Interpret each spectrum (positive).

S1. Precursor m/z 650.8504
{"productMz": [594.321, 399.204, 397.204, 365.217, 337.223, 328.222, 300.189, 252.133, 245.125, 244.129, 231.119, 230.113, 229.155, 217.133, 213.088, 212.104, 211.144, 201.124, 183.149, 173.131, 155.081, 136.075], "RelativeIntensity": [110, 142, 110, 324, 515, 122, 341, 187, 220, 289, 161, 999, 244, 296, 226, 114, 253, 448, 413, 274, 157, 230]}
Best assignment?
No confident match or formula. tR 5.1 min.

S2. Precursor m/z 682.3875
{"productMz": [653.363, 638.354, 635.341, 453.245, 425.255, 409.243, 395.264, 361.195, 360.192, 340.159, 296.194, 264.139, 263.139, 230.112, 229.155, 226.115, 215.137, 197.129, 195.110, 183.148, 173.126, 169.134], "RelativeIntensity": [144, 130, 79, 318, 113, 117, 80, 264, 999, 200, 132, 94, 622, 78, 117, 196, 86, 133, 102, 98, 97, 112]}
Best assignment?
Low-mass fragments fit 169.134 C9H17N2O+. tR 5.5 min.

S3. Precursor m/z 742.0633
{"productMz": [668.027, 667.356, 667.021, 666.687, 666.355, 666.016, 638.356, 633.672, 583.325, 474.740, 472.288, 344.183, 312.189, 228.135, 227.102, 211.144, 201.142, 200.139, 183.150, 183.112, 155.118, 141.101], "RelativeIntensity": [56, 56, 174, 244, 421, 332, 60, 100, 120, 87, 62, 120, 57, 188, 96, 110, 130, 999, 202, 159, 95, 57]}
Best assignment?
Low-mass fragments fit 155.118 C8H15N2O+. tR 5.8 min.

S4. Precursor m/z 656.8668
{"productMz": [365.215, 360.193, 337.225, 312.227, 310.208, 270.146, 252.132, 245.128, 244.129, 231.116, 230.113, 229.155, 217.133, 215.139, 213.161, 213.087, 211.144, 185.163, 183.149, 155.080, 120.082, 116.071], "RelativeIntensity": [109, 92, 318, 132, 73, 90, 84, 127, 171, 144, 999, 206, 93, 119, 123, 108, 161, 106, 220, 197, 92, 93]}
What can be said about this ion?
Low-mass fragments fit 116.071 C5H10NO2+. tR 5.1 min.

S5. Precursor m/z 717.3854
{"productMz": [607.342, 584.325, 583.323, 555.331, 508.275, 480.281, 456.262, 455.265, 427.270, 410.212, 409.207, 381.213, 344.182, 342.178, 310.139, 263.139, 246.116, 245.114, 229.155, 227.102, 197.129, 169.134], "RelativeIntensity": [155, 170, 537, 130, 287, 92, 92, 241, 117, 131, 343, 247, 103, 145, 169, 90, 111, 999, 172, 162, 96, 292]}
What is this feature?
Precursor loses C6H10O5 to 555.331. tR 5.6 min.

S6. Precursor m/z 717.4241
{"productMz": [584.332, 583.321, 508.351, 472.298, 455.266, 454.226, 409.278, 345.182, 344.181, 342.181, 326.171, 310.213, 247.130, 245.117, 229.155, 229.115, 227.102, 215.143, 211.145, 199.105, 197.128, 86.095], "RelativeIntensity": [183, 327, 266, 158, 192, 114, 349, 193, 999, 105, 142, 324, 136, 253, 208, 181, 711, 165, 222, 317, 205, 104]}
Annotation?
Low-mass fragments fit 86.095 C5H12N+. tR 5.8 min.

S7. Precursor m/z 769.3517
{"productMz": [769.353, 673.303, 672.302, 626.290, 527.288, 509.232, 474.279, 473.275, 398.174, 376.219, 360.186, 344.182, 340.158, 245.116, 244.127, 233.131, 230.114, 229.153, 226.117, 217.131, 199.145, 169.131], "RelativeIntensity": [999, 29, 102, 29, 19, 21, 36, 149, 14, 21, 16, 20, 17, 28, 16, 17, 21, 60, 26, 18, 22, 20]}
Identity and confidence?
Ion C39H50N6NaO9+, likely [M+Na]+ of C39H50N6O9; structure open. Likely class: Polypeptides. This ion alone may not settle the call. Estimated probability 0.89. tR 5.3 min.

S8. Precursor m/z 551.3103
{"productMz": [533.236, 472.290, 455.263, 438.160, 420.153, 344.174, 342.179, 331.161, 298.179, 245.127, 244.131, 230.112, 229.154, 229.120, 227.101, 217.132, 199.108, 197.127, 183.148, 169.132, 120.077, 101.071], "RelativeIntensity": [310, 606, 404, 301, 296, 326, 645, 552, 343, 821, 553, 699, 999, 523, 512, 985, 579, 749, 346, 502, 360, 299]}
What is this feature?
Low-mass fragments fit 101.071 C4H9N2O+. tR 5.4 min.

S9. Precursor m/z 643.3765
{"productMz": [399.202, 343.239, 342.237, 337.220, 320.214, 319.212, 302.148, 291.214, 284.134, 245.128, 244.131, 230.113, 229.154, 217.131, 211.142, 206.127, 183.148, 178.134, 155.081, 136.076, 127.084, 120.079], "RelativeIntensity": [155, 153, 702, 258, 154, 519, 157, 306, 189, 270, 327, 415, 276, 265, 694, 328, 999, 344, 635, 202, 178, 135], "annotation": ["C21H27N4O4+", "", "C17H32N3O4+", "", "", "", "C16H20N3O3+", "", "C11H18N5O4+", "C14H17N2O2+", "", "C9H16N3O4+", "C11H21N2O3+", "", "C11H19N2O2+", "C11H16N3O+", "C10H19N2O+", "", "C7H11N2O2+", "C8H10NO+", "", ""]}
Identity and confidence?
[M+H]+ of C33H50N6O7; a weak lead is CCC(C)C(NC(=O)C1CCCN1C(=O)C(Cc1ccccc1)NC(=O)C1CCCN1C(=O)CN)C(=O)NC(CC(C)C)C(=O)O or something close to it. Likely class: Polypeptides. Estimated probability 0.50. tR 5.1 min.
Ranked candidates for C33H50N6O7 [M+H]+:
  CCC(C)C(NC(=O)C(NC(=O)C1CCCN1C(=O)C(Cc1ccccc1)NC(=O)C1CCCN1C(=O)CN)C(C)CC)C(=O)O, p=0.09
  CCC(C)C(NC(=O)C1CCCN1C(=O)C(Cc1ccccc1)NC(=O)C1CCCN1C(=O)CN)C(=O)NC(CC(C)C)C(=O)O, p=0.03
  something else, p=0.88

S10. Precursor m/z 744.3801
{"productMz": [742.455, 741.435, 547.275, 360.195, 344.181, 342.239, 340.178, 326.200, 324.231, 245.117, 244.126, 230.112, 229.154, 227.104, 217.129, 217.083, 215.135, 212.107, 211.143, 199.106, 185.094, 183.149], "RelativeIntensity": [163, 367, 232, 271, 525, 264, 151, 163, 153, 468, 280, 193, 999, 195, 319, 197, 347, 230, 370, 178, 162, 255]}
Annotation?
Unknown. tR 5.1 min.

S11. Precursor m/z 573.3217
{"productMz": [566.262, 461.287, 455.265, 427.266, 392.224, 348.206, 344.184, 344.131, 342.179, 279.150, 251.149, 243.135, 230.156, 229.153, 227.101, 223.152, 219.079, 197.164, 183.149, 171.077, 120.079, 110.069], "RelativeIntensity": [140, 186, 171, 124, 125, 290, 211, 116, 224, 176, 284, 123, 291, 999, 181, 128, 482, 138, 189, 353, 174, 222], "annotation": ["", "", "", "", "", "C22H26N3O+", "", "C15H22NO8+", "", "C18H19N2O+", "", "", "", "C11H21N2O3+", "", "C10H23O5+", "C16H11O+", "C11H21N2O+", "C10H19N2O+", "", "C8H10N+", "C5H8N3+"]}
Identity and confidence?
Ion formula probably C25H45N6O9+. Estimated probability 0.51. tR 5.5 min.

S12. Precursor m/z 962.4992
{"productMz": [962.501, 887.470, 793.396, 792.394, 741.406, 740.407, 641.334, 570.296, 549.274, 548.273, 473.239, 472.231, 471.227, 415.236, 387.245, 326.172, 268.167, 245.129, 227.104, 217.133, 213.125, 199.106], "RelativeIntensity": [969, 125, 367, 880, 117, 311, 106, 236, 259, 999, 169, 135, 157, 96, 113, 539, 197, 184, 309, 149, 94, 98], "annotation": ["precursor", "", "", "", "", "", "", "", "", "", "", "", "", "", "", "", "C18H22NO+", "", "", "C13H17N2O+", "", ""]}
Best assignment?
Ion C48H68N9O12+, likely [M+H]+ of C48H67N9O12; structure open. Likely class: Carboxylic acids and derivatives. Estimated probability 0.84. tR 5.0 min.
Ranked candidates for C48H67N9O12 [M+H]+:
  CC(NC(=O)C(N)C(C)C)C(=O)N1CCCC1C(=O)NC(Cc1ccccc1)C(=O)N1CCCC1C(=O)NC(CCC(=O)O)C(=O)NC(C(=O)NC(Cc1ccccc1)C(=O)NCC(=O)O)C(C)C (in silico), p=0.14
  something else, p=0.86

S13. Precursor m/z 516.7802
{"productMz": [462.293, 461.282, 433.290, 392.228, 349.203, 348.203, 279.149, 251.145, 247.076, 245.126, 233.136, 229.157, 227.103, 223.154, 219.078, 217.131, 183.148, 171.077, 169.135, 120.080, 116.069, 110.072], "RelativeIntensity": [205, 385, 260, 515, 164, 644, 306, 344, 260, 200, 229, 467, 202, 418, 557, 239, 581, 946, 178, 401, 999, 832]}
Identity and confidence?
Low-mass fragments fit 116.069 C5H10NO2+. tR 5.1 min.

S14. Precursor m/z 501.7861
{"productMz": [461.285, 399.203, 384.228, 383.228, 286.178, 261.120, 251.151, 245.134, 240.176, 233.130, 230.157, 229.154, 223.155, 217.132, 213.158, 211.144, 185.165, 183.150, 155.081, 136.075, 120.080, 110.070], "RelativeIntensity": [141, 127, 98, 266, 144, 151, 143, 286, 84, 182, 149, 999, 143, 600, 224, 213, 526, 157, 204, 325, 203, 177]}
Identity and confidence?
Low-mass fragments fit 120.080 C8H10N+. Possible markers: 120.080 (phenylalanine immonium). tR 5.3 min.

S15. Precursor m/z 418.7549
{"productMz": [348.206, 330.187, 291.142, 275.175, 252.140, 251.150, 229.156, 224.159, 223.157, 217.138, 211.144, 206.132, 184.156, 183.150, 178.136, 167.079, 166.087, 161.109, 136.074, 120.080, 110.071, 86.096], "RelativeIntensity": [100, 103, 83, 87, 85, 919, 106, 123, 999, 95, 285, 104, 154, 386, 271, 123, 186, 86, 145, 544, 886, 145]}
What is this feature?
Low-mass fragments fit 120.080 C8H10N+, 86.096 C5H12N+. Possible markers: 120.080 (phenylalanine immonium). tR 5.1 min.

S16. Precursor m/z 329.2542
{"productMz": [329.252, 313.220, 312.227, 287.230, 271.206, 270.207, 269.215, 227.221, 176.121, 175.117, 159.097, 158.090, 141.063, 130.096, 116.068, 115.086, 114.100, 113.068, 112.087, 97.076, 95.085, 95.060], "RelativeIntensity": [999, 103, 336, 84, 93, 376, 102, 93, 80, 655, 192, 833, 99, 123, 553, 247, 170, 120, 190, 92, 189, 81], "annotation": ["precursor", "C15H29N4O3+ loss of CH4", "C16H30N3O3+ loss of NH3", "C15H31N2O3+ loss of CH2N2", "", "C15H28NO3+ loss of CH5N3", "", "C12H27N4+ loss of C4H6O3", "", "C6H15N4O2+ loss of C10H18O", "", "", "", "C5H12N3O+ loss of C11H21NO2", "", "C5H11N2O+", "", "", "C5H10N3+", "C5H9N2+", "C7H11+", "C5H7N2+"]}
Best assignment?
[M+H]+ of C16H32N4O3; a weak lead is C10:0 N-Acyl Arginine, CCCCCCCCCC(=O)NC(CCCNC(=N)N)C(=O)O or something close to it. This structure is predicted, not taken from a compound database. Likely class: Carboxylic acids and derivatives. Estimated probability 0.75. tR 5.5 min.
Ranked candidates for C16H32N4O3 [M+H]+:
  C10:0 N-Acyl Arginine, CCCCCCCCCC(=O)NC(CCCNC(=N)N)C(=O)O (in silico), p=0.75
  something else, p=0.25

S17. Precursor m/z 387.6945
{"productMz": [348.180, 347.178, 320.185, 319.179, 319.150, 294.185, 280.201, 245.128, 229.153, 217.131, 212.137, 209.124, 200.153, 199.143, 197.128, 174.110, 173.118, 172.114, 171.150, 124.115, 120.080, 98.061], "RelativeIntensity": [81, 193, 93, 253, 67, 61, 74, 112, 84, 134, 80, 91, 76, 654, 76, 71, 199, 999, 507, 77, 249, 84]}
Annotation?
Low-mass fragments fit 171.150 C9H19N2O+, 120.080 C8H10N+, 98.061 C5H8NO+. Possible markers: 120.080 (phenylalanine immonium). tR 5.2 min.

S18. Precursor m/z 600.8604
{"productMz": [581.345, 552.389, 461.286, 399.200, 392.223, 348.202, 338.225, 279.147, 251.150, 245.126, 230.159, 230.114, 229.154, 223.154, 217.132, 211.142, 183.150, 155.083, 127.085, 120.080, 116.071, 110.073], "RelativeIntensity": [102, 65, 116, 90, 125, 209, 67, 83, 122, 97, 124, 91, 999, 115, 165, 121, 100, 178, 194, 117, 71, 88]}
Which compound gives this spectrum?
Low-mass fragments fit 120.080 C8H10N+, 116.071 C5H10NO2+. tR 5.7 min.

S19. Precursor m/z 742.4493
{"productMz": [742.450, 626.368, 625.369, 597.373, 512.285, 484.291, 442.310, 441.306, 399.204, 371.209, 324.229, 302.149, 284.139, 245.126, 231.170, 229.153, 217.133, 212.146, 211.144, 183.150, 155.081, 127.085], "RelativeIntensity": [556, 172, 343, 184, 375, 320, 231, 999, 344, 133, 409, 213, 216, 214, 307, 218, 127, 124, 896, 656, 442, 128], "annotation": ["precursor", "", "", "", "C27H38N5O5+", "", "", "", "", "", "", "C16H20N3O3+", "", "", "C11H23N2O3+", "C11H21N2O3+", "C13H17N2O+", "", "C11H19N2O2+", "", "C7H11N2O2+", "C6H11N2O+"]}
Which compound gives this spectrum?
[M+H]+ of C38H59N7O8; a weak lead is CCC(C)C(NC(=O)C(NC(=O)C1CCCN1C(=O)C(Cc1ccccc1)NC(=O)C1CCCN1C(=O)CN)C(C)CC)C(=O)NC(C(=O)O)C(C)C or something close to it. Likely class: Polypeptides. Estimated probability 0.52. tR 5.2 min.
Ranked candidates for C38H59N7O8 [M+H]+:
  CCC(C)C(NC(=O)C(NC(=O)C1CCCN1C(=O)C(Cc1ccccc1)NC(=O)C1CCCN1C(=O)CN)C(C)CC)C(=O)NC(C(=O)O)C(C)C, p=0.42
  CCC(C)C(NC(=O)C1CCCN1C(=O)C(Cc1ccccc1)NC(=O)C1CCCN1C(=O)CN)C(=O)NC(CC(C)C)C(=O)NC(C(=O)O)C(C)C, p=0.12
  something else, p=0.46

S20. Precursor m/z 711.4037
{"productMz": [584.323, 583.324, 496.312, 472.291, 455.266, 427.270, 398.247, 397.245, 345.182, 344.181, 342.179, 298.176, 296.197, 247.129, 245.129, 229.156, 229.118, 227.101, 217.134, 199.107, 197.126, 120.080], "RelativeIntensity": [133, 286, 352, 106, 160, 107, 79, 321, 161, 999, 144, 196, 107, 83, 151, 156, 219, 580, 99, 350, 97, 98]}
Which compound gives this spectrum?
Low-mass fragments fit 120.080 C8H10N+. tR 5.5 min.

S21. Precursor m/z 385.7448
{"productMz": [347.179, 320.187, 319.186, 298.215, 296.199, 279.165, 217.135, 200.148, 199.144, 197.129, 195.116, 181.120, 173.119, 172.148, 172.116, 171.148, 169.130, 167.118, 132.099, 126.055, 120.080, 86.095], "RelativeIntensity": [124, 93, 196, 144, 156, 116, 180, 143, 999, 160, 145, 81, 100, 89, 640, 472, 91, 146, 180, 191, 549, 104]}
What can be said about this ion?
Low-mass fragments fit 126.055 C6H8NO2+, 120.080 C8H10N+, 86.095 C5H12N+. Possible markers: 120.080 (phenylalanine immonium). tR 5.2 min.

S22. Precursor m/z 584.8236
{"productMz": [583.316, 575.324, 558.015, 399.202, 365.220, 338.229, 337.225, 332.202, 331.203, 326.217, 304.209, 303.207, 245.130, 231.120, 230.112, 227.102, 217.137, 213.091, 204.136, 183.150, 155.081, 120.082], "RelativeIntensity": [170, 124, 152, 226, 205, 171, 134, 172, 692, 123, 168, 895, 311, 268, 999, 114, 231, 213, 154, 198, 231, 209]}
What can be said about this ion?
Unknown. tR 5.8 min.

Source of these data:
Sample origin: Staphylococcus aureus
MS platform: impact
Sample: strain: LAC; medium: CA-MHB; method: positive polarity, MS2; time: 3.0 h
Project: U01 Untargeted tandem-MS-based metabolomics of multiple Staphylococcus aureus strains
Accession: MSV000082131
